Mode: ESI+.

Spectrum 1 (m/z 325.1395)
m/z = 325.139, intensity = 9999, label = C15H21N2O6+ (precursor)
m/z = 307.129, intensity = 5219, label = C15H19N2O5+ loss of H2O
m/z = 307.090, intensity = 2070
m/z = 289.117, intensity = 2301
m/z = 279.134, intensity = 2127, label = C14H19N2O4+ loss of CH2O2
m/z = 279.096, intensity = 1321
m/z = 263.102, intensity = 951
m/z = 262.108, intensity = 1365, label = C14H16NO4+ loss of CH5NO2
m/z = 261.122, intensity = 1555
m/z = 247.106, intensity = 1225
m/z = 237.088, intensity = 1036, label = C11H13N2O4+ loss of C4H8O2
m/z = 236.092, intensity = 901, label = C12H14NO4+ loss of C3H7NO2
m/z = 221.842, intensity = 1116
m/z = 168.065, intensity = 1770, label = C8H10NO3+ loss of C7H11NO3
m/z = 163.075, intensity = 1103, label = C10H11O2+ loss of C5H10N2O4
m/z = 140.070, intensity = 1760, label = C7H10NO2+ loss of C8H11NO4
m/z = 122.060, intensity = 983, label = C7H8NO+
m/z = 74.097, intensity = 2419, label = C4H12N+
Result: Ion C15H21N2O6+, likely [M+H]+ of C15H20N2O6; structure open. (p = 0.81). RT = 91 s

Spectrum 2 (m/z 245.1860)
m/z = 245.186, intensity = 3908, label = C12H25N2O3+ (precursor)
m/z = 228.159, intensity = 6166, label = C12H22NO3+ loss of NH3
m/z = 227.175, intensity = 1365, label = C12H23N2O2+ loss of H2O
m/z = 132.102, intensity = 2467, label = C6H14NO2+ loss of C6H11NO
m/z = 115.076, intensity = 407, label = C6H11O2+ loss of C6H14N2O
m/z = 114.092, intensity = 9999, label = C6H12NO+ loss of C6H13NO2
m/z = 97.065, intensity = 379
m/z = 96.081, intensity = 933, label = C6H10N+ loss of C6H15NO3
m/z = 79.055, intensity = 392
m/z = 69.071, intensity = 951, label = C5H9+ loss of C7H16N2O3
Result: Tentatively N-(6-aminohexanoyl)-6-aminohexanoic acid, NCCCCCC(=O)NCCCCCC(=O)O (C12H24N2O3, [M+H]+). Likely class: Fatty Acyls. (p = 0.59). RT = 83 s.
Ranked candidates for C12H24N2O3 [M+H]+: 0.59 N-(6-aminohexanoyl)-6-aminohexanoic acid, NCCCCCC(=O)NCCCCCC(=O)O; 0.41 other

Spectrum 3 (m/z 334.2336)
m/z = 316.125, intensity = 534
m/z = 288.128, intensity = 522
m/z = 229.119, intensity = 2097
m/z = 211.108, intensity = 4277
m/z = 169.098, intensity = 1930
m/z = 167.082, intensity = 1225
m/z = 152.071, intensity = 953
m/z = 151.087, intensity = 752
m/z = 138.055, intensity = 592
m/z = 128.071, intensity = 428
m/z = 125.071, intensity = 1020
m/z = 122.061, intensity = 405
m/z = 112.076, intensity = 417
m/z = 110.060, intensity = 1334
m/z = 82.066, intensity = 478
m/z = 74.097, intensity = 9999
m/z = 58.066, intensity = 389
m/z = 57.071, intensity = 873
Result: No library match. Formula candidates: C15H32N3O5+ (score 0.25, explains 69%). Small ions: 125.071 C6H9N2O+, 110.060 C6H8NO+, 74.097 C4H12N+. RT = 93 s

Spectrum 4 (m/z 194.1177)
m/z = 194.117, intensity = 9999, label = C11H16NO2+ (precursor)
m/z = 181.060, intensity = 377
m/z = 176.107, intensity = 2405, label = C11H14NO+ loss of H2O
m/z = 176.070, intensity = 984
m/z = 166.086, intensity = 371, label = C9H12NO2+ loss of C2H4
m/z = 152.070, intensity = 452, label = C8H10NO2+ loss of C3H6
m/z = 149.059, intensity = 379, label = C9H9O2+ loss of C2H7N
m/z = 148.113, intensity = 1295, label = C10H14N+ loss of CH2O2
m/z = 148.075, intensity = 720, label = C9H10NO+ loss of C2H6O
m/z = 147.116, intensity = 907
m/z = 141.970, intensity = 308
m/z = 135.044, intensity = 2551, label = C8H7O2+ loss of C3H9N
m/z = 134.060, intensity = 466, label = C8H8NO+ loss of C3H8O
m/z = 131.974, intensity = 987
m/z = 113.964, intensity = 1666
m/z = 96.995, intensity = 308
m/z = 72.938, intensity = 395
m/z = 58.066, intensity = 757, label = C3H8N+ loss of C8H8O2
Result: Ion C11H16NO2+, likely [M+H]+ of C11H15NO2; structure open. (p = 0.72). RT = 75 s

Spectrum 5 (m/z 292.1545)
m/z = 292.154, intensity = 9999, label = C16H22NO4+ (precursor)
m/z = 274.178, intensity = 283
m/z = 274.143, intensity = 1498
m/z = 274.114, intensity = 245
m/z = 274.076, intensity = 189
m/z = 260.127, intensity = 174
m/z = 256.132, intensity = 202
m/z = 246.149, intensity = 294, label = C15H20NO2+ loss of CH2O2
m/z = 246.116, intensity = 205
m/z = 228.138, intensity = 224, label = C15H18NO+ loss of CH2O2 + H2O
m/z = 224.837, intensity = 220
m/z = 214.087, intensity = 213, label = C13H12NO2+ loss of C3H10O2
m/z = 206.117, intensity = 183, label = C12H16NO2+ loss of C4H6O2
m/z = 190.086, intensity = 179, label = C11H12NO2+ loss of C5H10O2
m/z = 96.081, intensity = 474, label = C6H10N+ loss of C10H12O4
m/z = 95.050, intensity = 178, label = C6H7O+ loss of C10H15NO3
m/z = 84.081, intensity = 298, label = C5H10N+
m/z = 74.097, intensity = 432, label = C4H12N+
Result: Ion C16H22NO4+, likely [M+H]+ of C16H21NO4; structure open. (p = 0.84). RT = 88 s.
Ranked candidates for C16H21NO4 [M+H]+: 0.22 O=C1CC2CC3C(=O)C4(O)N5CCCC13C4(C2)C(O)CC5; 0.03 O=C1C=C2C(O)(CCCN3CCC4=CCC(O)CC423)CO1; 0.75 other

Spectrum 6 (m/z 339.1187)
m/z = 339.116, intensity = 9999, label = C15H19N2O7+ (precursor)
m/z = 322.091, intensity = 2370
m/z = 321.145, intensity = 3509
m/z = 321.107, intensity = 9301
m/z = 303.097, intensity = 2288
m/z = 294.095, intensity = 1809
m/z = 293.113, intensity = 4241
m/z = 279.096, intensity = 1564
m/z = 277.117, intensity = 1599
m/z = 275.101, intensity = 3558, label = C11H17NO7+•
m/z = 232.096, intensity = 2347, label = C13H14NO3+ loss of C2H5NO4
m/z = 231.111, intensity = 1786
m/z = 204.101, intensity = 1553
m/z = 190.087, intensity = 1573, label = C11H12NO2+ loss of C4H7NO5
m/z = 162.092, intensity = 2060, label = C10H12NO+ loss of C5H7NO6
m/z = 162.056, intensity = 1633, label = C9H8NO2+ loss of C6H11NO5
m/z = 124.076, intensity = 2370, label = C7H10NO+
m/z = 74.097, intensity = 3489, label = C4H12N+
Result: Tentative composition C15H19N2O7+. (p = 0.63). RT = 83 s.
Ranked candidates for C15H18N2O7 [M+H]+: 0.10 COc1cc(N2C(=O)NC(CCC(=O)O)C2=O)cc(OC)c1OC; 0.90 other

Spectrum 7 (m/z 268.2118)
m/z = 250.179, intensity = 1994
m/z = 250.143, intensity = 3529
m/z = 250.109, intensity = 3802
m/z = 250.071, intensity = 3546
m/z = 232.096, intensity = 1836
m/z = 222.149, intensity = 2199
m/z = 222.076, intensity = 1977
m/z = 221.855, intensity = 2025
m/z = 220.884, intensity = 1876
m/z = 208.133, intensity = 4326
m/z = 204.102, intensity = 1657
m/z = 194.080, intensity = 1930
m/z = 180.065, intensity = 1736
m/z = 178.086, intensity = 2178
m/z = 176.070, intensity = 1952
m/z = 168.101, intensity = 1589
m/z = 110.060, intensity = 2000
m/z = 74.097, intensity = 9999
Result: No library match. No confident formula. Small ions: 74.097 C4H12N+. RT = 84 s

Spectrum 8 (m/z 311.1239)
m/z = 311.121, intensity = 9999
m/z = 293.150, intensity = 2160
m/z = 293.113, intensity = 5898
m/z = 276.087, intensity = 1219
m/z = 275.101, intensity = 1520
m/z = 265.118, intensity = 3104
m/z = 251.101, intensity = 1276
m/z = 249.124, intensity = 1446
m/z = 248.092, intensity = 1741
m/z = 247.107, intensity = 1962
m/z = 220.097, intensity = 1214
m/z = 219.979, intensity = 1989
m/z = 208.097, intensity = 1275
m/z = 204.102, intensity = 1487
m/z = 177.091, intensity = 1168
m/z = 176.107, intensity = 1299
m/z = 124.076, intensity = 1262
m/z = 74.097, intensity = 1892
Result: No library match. No confident formula. Neutral losses: H2O to 293.113, H2O + NH3 to 276.087, CH2O2 + H2O to 247.107. Small ions: 124.076 C7H10NO+. RT = 93 s

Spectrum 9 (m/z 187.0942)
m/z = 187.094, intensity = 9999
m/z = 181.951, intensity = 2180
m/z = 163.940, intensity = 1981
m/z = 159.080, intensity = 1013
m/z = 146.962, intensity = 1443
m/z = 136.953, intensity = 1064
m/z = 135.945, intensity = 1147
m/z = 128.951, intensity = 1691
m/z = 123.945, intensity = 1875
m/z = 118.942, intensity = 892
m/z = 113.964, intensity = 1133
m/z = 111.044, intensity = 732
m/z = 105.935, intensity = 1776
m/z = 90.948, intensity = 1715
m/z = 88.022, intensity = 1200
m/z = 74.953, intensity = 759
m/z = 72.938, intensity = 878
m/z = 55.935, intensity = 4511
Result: Composition C7H16NaO4+; not identified further. Another ion of the same compound would help confirm this. Some main peaks are unassigned, so the spectrum may be mixed. RT = 94 s

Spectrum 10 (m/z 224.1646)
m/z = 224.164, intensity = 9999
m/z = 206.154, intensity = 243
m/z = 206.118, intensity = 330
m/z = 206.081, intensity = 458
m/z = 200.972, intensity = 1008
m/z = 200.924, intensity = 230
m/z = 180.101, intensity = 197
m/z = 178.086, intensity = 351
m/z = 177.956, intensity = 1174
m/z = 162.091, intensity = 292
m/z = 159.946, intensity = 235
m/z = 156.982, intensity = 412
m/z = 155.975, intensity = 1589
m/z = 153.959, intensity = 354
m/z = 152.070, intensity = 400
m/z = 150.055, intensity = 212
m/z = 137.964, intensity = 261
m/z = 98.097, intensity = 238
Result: Tentative composition C13H22NO2+. This scan alone may not settle the call. RT = 74 s

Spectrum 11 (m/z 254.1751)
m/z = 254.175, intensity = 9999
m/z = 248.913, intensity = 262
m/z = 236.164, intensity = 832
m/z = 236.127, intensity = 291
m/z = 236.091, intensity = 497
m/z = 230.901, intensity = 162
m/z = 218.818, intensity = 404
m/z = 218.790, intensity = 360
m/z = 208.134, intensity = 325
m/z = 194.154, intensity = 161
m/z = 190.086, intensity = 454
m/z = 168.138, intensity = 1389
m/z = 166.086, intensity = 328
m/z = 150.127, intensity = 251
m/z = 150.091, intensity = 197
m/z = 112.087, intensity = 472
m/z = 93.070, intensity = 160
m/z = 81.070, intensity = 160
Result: Tentative composition C14H24NO3+. This scan alone may not settle the call. RT = 77 s

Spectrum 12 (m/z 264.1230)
m/z = 264.123, intensity = 9999, label = C14H18NO4+ (precursor)
m/z = 246.149, intensity = 368
m/z = 246.113, intensity = 1190, label = C14H16NO3+ loss of H2O
m/z = 246.083, intensity = 136
m/z = 220.132, intensity = 210
m/z = 219.113, intensity = 171
m/z = 218.117, intensity = 463
m/z = 218.081, intensity = 212, label = C12H12NO3+ loss of C2H6O
m/z = 204.102, intensity = 242, label = C12H14NO2+ loss of C2H4O2
m/z = 200.145, intensity = 144
m/z = 190.086, intensity = 265, label = C11H12NO2+ loss of C3H6O2
m/z = 176.071, intensity = 136, label = C10H10NO2+ loss of C4H8O2
m/z = 160.112, intensity = 366, label = C11H14N+ loss of C3H4O4
m/z = 150.127, intensity = 143, label = C10H16N+ loss of C4H2O4
m/z = 150.091, intensity = 133, label = C9H12NO+ loss of C5H6O3
m/z = 138.055, intensity = 140, label = C7H8NO2+ loss of C7H10O2
m/z = 85.029, intensity = 168, label = C4H5O2+ loss of C10H13NO2
m/z = 84.045, intensity = 194, label = C4H6NO+ loss of C10H12O3
Result: Ion C14H18NO4+, likely [M+H]+ of C14H17NO4; structure open. (p = 0.73). RT = 79 s

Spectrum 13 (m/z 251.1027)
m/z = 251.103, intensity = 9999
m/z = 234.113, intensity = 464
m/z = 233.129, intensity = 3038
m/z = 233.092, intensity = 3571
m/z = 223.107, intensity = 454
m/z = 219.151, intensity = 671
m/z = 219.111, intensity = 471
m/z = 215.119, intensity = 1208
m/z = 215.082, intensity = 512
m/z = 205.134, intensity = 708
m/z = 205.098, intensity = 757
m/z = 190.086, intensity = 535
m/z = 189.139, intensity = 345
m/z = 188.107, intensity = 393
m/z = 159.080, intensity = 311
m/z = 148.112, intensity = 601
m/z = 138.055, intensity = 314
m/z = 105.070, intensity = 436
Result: Composition C12H15N2O4+; not identified further. RT = 88 s

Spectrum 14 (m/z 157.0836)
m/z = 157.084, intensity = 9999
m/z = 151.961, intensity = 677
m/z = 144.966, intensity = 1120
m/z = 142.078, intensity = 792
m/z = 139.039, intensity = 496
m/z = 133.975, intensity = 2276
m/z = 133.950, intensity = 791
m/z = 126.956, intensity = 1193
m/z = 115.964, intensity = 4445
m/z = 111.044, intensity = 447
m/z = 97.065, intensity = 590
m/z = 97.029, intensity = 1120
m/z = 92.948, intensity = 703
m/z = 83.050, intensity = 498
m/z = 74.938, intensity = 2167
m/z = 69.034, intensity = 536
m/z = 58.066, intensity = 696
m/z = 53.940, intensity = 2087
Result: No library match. No confident formula. Small ions: 111.044 C6H7O2+, 97.029 C5H5O2+, 83.050 C5H7O+. RT = 88 s

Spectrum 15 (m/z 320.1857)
m/z = 320.185, intensity = 9999, label = C18H26NO4+ (precursor)
m/z = 303.098, intensity = 171
m/z = 302.176, intensity = 332, label = C18H24NO3+ loss of H2O
m/z = 302.140, intensity = 574
m/z = 302.106, intensity = 298
m/z = 258.148, intensity = 342
m/z = 256.100, intensity = 246
m/z = 256.068, intensity = 194
m/z = 246.148, intensity = 351
m/z = 231.113, intensity = 287
m/z = 230.153, intensity = 235
m/z = 221.140, intensity = 200
m/z = 206.050, intensity = 358
m/z = 204.139, intensity = 246, label = C13H18NO+ loss of C5H8O3
m/z = 162.127, intensity = 510, label = C11H16N+ loss of C7H10O4
m/z = 74.097, intensity = 1687, label = C4H12N+
m/z = 58.066, intensity = 276, label = C3H8N+
m/z = 57.071, intensity = 223, label = C4H9+
Result: Tentative composition C18H26NO4+. (p = 0.65). RT = 92 s

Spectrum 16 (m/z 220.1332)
m/z = 220.133, intensity = 9999, label = C13H18NO2+ (precursor)
m/z = 202.123, intensity = 277, label = C13H16NO+ loss of H2O
m/z = 202.085, intensity = 677
m/z = 192.102, intensity = 350, label = C11H14NO2+ loss of C2H4
m/z = 174.128, intensity = 427, label = C12H16N+ loss of CH2O2
m/z = 174.091, intensity = 573, label = C11H12NO+ loss of C2H6O
m/z = 159.102, intensity = 1647
m/z = 146.081, intensity = 317
m/z = 132.102, intensity = 219, label = C6H14NO2+ loss of C7H4
m/z = 128.071, intensity = 230, label = C6H10NO2+ loss of C7H8
m/z = 127.075, intensity = 1219, label = C7H11O2+ loss of C6H7N
m/z = 112.076, intensity = 484, label = C6H10NO+ loss of C7H8O
m/z = 111.081, intensity = 616, label = C7H11O+ loss of C6H7NO
m/z = 111.044, intensity = 298, label = C6H7O2+ loss of C7H11N
m/z = 99.081, intensity = 245, label = C6H11O+ loss of C7H7NO
m/z = 95.049, intensity = 438, label = C6H7O+ loss of C7H11NO
m/z = 88.076, intensity = 498, label = C4H10NO+ loss of C9H8O
m/z = 85.065, intensity = 549, label = C5H9O+ loss of C8H9NO
Result: Ion C13H18NO2+, likely [M+H]+ of C13H17NO2; structure open. (p = 0.73). RT = 91 s

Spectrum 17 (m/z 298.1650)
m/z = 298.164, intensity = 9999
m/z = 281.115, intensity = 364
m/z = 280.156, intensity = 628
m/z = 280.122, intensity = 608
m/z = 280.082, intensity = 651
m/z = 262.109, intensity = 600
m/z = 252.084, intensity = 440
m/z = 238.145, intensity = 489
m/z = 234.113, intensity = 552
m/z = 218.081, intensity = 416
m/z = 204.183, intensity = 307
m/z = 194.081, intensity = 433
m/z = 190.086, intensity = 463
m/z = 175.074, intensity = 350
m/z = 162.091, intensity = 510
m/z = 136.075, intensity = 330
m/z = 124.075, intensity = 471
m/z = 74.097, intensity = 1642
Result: Tentative composition C15H24NO5+. RT = 78 s

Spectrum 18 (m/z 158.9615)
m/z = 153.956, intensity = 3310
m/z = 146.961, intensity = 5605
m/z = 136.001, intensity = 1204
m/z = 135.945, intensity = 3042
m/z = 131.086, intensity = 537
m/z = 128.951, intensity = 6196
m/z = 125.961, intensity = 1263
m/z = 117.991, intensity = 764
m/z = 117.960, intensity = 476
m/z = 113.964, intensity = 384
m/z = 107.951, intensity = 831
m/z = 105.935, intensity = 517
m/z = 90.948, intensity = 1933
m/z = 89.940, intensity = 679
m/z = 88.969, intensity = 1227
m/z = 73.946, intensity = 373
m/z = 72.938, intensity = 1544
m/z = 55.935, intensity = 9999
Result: Likely inorganic or metal-containing ion. (p = 0.80). RT = 93 s

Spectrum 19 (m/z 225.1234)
m/z = 225.124, intensity = 9999, label = C11H17N2O3+ (precursor)
m/z = 208.097, intensity = 799, label = C11H14NO3+ loss of NH3
m/z = 207.114, intensity = 1804, label = C11H15N2O2+ loss of H2O
m/z = 207.078, intensity = 939
m/z = 207.032, intensity = 1612
m/z = 205.016, intensity = 1001
m/z = 193.098, intensity = 665, label = C10H13N2O2+ loss of CH4O
m/z = 189.102, intensity = 679, label = C11H13N2O+ loss of 2 H2O
m/z = 180.102, intensity = 1230, label = C10H14NO2+ loss of CH3NO
m/z = 178.957, intensity = 776
m/z = 166.086, intensity = 893, label = C9H12NO2+ loss of C2H5NO
m/z = 162.091, intensity = 720, label = C10H12NO+ loss of CH5NO2
m/z = 161.096, intensity = 777
m/z = 156.976, intensity = 928
m/z = 151.075, intensity = 798, label = C9H11O2+ loss of C2H6N2O
m/z = 148.990, intensity = 1637
m/z = 138.091, intensity = 732, label = C8H12NO+ loss of C3H5NO2
m/z = 136.076, intensity = 901, label = C8H10NO+ loss of C3H7NO2
Result: Tentative composition C11H17N2O3+. (p = 0.87). RT = 86 s

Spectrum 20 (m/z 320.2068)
m/z = 303.097, intensity = 504
m/z = 302.142, intensity = 1236
m/z = 302.107, intensity = 828
m/z = 274.111, intensity = 489
m/z = 258.149, intensity = 684
m/z = 238.122, intensity = 464
m/z = 232.100, intensity = 447
m/z = 230.155, intensity = 467, label = C15H20NO+ loss of H10O5
m/z = 230.114, intensity = 503
m/z = 230.085, intensity = 471
m/z = 220.270, intensity = 658
m/z = 208.133, intensity = 682, label = C12H18NO2+ loss of C3H12O4
m/z = 206.049, intensity = 660
m/z = 162.127, intensity = 429, label = C11H16N+ loss of C4H14O6
m/z = 117.071, intensity = 441, label = C9H9+
m/z = 114.091, intensity = 434, label = C6H12NO+
m/z = 74.097, intensity = 9999, label = C4H12N+
m/z = 57.071, intensity = 758, label = C4H9+
Result: Tentative composition C15H30NO6+. Another ion of the same compound would help confirm this. (p = 0.60). RT = 90 s

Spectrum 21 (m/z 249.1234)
m/z = 249.123, intensity = 9999, label = C13H17N2O3+ (precursor)
m/z = 231.151, intensity = 185
m/z = 231.113, intensity = 1123, label = C13H15N2O2+ loss of H2O
m/z = 231.076, intensity = 132
m/z = 217.097, intensity = 167
m/z = 205.134, intensity = 181, label = C12H17N2O+ loss of CO2
m/z = 204.102, intensity = 114, label = C12H14NO2+ loss of CH3NO
m/z = 203.118, intensity = 399, label = C12H15N2O+ loss of CH2O2
m/z = 203.069, intensity = 146
m/z = 192.138, intensity = 264
m/z = 189.103, intensity = 198, label = C11H13N2O+ loss of C2H4O2
m/z = 175.075, intensity = 207, label = C11H11O2+ loss of C2H6N2O
m/z = 164.094, intensity = 139, label = C9H12N2O+•
m/z = 163.087, intensity = 196, label = C9H11N2O+ loss of C4H6O2
m/z = 162.091, intensity = 120, label = C10H12NO+ loss of C3H5NO2
m/z = 147.081, intensity = 150, label = C10H11O+ loss of C3H6N2O2
m/z = 129.070, intensity = 112, label = C10H9+ loss of C3H8N2O3
m/z = 117.070, intensity = 114, label = C9H9+ loss of C4H8N2O3
Result: Ion C13H17N2O3+, likely [M+H]+ of C13H16N2O3; structure open. (p = 0.71). RT = 95 s

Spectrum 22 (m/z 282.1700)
m/z = 282.171, intensity = 9999, label = C15H24NO4+ (precursor)
m/z = 264.165, intensity = 377
m/z = 264.125, intensity = 300
m/z = 264.088, intensity = 297
m/z = 236.128, intensity = 510, label = C13H18NO3+ loss of C2H6O
m/z = 236.092, intensity = 166
m/z = 222.150, intensity = 354, label = C13H20NO2+ loss of C2H4O2
m/z = 222.114, intensity = 179, label = C12H16NO3+ loss of C3H8O
m/z = 218.082, intensity = 175
m/z = 208.134, intensity = 198, label = C12H18NO2+ loss of C3H6O2
m/z = 204.103, intensity = 182, label = C12H14NO2+ loss of C3H10O2
m/z = 192.103, intensity = 147, label = C11H14NO2+ loss of C4H10O2
m/z = 178.087, intensity = 343, label = C10H12NO2+ loss of C5H12O2
m/z = 176.107, intensity = 151, label = C11H14NO+ loss of C4H10O3
m/z = 152.070, intensity = 151, label = C8H10NO2+ loss of C7H14O2
m/z = 149.097, intensity = 155, label = C10H13O+ loss of C5H11NO3
m/z = 74.097, intensity = 1687, label = C4H12N+
m/z = 74.024, intensity = 205, label = C2H4NO2+
Result: Ion C15H24NO4+, likely [M+H]+ of C15H23NO4; structure open. (p = 0.78). RT = 86 s

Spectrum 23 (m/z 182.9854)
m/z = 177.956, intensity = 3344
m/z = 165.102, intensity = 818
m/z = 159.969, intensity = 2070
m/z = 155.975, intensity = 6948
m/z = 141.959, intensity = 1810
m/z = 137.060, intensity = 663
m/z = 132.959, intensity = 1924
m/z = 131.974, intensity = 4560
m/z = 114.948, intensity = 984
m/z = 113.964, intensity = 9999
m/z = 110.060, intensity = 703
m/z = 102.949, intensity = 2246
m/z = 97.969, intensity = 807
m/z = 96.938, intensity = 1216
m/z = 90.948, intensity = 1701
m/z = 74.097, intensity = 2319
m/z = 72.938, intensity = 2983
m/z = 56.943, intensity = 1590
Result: Likely inorganic or metal-containing ion. (p = 0.80). RT = 76 s

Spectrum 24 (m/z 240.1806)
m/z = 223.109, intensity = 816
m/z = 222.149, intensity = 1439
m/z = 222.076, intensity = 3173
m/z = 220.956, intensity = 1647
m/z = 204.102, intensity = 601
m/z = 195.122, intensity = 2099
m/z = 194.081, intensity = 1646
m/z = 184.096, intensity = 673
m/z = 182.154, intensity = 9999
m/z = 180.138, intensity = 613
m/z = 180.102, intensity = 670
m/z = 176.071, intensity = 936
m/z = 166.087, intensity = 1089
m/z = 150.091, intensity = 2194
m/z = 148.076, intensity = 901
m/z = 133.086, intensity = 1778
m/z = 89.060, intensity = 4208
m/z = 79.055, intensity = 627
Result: Tentative composition C10H26NO5+. RT = 81 s

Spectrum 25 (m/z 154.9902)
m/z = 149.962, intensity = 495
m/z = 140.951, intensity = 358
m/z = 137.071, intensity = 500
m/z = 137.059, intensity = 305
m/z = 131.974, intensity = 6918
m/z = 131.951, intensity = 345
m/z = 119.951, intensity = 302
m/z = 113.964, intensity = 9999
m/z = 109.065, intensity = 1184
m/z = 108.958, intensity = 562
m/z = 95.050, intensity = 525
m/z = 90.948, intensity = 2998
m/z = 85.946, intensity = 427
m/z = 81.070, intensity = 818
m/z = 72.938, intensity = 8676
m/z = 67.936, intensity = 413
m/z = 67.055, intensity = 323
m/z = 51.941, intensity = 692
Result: Likely inorganic or metal-containing ion. (p = 0.80). RT = 83 s

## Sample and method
Source given for the study: environmental samples
Mass spectrometer: Q Exactive
Preparation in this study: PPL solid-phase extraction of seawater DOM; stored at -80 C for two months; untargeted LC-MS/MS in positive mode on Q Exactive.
Run details: method: LC-MS/MS positive mode, Q Exactive; material: seawater dissolved organic matter (PPL extract); setting: CTD cast seawater
Data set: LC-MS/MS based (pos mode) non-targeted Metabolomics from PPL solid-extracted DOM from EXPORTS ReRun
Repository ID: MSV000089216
